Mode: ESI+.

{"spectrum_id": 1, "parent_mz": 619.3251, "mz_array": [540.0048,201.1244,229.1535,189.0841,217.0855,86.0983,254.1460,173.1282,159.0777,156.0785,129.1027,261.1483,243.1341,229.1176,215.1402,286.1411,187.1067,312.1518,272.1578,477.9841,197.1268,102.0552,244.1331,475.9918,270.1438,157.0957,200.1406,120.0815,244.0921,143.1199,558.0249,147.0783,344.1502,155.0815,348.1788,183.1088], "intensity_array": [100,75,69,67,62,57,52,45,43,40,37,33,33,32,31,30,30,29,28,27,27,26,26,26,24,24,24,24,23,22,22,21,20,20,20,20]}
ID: By mass alone: 155.0815 C7H11N2O2+, 129.1027 C6H13N2O+, 120.0815 C8H10N+, 102.0552 C4H8NO2+. Eluted at 3.5 min.

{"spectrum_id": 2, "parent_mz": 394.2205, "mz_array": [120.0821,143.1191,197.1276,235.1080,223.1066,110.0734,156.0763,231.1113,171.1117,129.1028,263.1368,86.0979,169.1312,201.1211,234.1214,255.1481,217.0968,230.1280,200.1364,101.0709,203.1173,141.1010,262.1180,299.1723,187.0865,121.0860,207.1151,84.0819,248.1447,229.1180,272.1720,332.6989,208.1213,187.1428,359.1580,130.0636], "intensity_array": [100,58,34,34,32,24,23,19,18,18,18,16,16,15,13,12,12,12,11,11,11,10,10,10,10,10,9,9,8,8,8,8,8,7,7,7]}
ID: By mass alone: 156.0763 C6H10N3O2+, 129.1028 C6H13N2O+, 101.0709 C4H9N2O+. Eluted at 3.6 min.

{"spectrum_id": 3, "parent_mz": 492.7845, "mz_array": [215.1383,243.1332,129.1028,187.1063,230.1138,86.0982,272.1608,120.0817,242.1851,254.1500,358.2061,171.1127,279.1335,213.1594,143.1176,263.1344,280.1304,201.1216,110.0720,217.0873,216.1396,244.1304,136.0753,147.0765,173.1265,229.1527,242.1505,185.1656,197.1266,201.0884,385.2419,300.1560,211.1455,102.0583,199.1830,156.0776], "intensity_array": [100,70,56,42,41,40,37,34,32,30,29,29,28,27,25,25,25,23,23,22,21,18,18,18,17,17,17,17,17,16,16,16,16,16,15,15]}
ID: By mass alone: 147.0765 C5H11N2O3+, 129.1028 C6H13N2O+. Eluted at 3.3 min.

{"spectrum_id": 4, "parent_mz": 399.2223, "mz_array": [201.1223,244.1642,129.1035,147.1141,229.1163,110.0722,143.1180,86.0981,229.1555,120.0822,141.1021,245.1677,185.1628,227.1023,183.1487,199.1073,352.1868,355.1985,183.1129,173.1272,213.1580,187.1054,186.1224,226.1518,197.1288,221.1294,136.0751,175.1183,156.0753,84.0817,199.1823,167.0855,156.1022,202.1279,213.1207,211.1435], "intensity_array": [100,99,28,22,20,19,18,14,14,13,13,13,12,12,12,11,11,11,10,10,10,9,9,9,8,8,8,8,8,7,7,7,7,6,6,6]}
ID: By mass alone: 156.1022 C8H14NO2+, 143.1180 C7H15N2O+. Eluted at 3.1 min.

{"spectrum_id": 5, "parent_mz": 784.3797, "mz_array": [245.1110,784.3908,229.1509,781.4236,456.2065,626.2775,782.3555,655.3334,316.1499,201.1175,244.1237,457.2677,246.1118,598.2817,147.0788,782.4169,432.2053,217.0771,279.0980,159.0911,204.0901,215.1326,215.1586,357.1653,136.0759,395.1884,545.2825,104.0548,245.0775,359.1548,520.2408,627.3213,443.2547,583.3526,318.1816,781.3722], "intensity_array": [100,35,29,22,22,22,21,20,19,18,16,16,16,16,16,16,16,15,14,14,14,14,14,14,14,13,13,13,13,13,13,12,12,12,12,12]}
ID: By mass alone: 159.0911 C10H11N2+, 136.0759 C8H10NO+. Eluted at 3.7 min.

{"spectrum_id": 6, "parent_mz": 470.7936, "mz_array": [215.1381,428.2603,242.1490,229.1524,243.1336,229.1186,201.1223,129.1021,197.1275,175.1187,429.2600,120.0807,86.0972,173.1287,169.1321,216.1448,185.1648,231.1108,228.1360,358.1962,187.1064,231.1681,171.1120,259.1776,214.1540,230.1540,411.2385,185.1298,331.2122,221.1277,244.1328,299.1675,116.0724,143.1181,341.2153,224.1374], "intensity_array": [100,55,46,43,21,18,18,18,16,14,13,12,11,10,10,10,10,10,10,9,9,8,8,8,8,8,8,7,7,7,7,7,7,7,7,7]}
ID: By mass alone: 143.1181 C7H15N2O+, 120.0807 C8H10N+, 86.0972 C5H12N+. Eluted at 3.6 min.

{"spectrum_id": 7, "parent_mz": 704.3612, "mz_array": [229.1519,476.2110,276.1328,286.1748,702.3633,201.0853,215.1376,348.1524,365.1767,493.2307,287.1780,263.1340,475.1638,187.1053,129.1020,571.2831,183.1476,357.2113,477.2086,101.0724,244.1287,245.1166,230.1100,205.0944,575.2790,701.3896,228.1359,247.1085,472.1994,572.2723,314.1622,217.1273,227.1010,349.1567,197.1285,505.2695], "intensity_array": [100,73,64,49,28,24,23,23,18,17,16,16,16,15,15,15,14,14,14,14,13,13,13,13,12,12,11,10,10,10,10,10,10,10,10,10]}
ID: Tentative composition C33H50N7O10+. This scan alone may not settle the call. Estimated probability 0.63. Eluted at 3.7 min.
Peaks: 575.2790: C27H39N6O8+; 572.2723: C28H38N5O8+; 571.2831: C25H41N5O10+•; 505.2695: C30H37N2O5+; 477.2086: C21H29N6O7+; 475.1638: C16H25N7O10+•; 263.1340: C9H19N4O5+; 247.1085: C13H15N2O3+; 245.1166: C15H17O3+; 244.1287: C10H18N3O4+; 201.0853: C6H11N5O3+•; 197.1285: C10H17N2O2+; 129.1020: C6H13N2O+

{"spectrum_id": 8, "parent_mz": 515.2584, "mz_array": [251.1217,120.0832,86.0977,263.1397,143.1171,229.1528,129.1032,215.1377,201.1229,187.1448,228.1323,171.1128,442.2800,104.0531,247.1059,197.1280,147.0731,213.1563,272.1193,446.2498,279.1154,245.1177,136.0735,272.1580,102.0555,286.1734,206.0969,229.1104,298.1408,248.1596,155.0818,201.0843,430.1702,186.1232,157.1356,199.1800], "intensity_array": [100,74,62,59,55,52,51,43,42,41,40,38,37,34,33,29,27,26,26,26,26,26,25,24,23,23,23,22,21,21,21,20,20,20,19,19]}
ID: By mass alone: 171.1128 C8H15N2O2+, 102.0555 C4H8NO2+. Eluted at 3.6 min.

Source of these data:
Species: Mus musculus
Mass spectrometer: maXis 4G
Preparation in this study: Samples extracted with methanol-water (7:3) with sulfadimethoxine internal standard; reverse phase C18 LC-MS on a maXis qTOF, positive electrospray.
Treatment: glycocholic acid gavage
Material: duodenum
Extract: methanol-water (7:3)
Data set: Bile acids gavage experiment
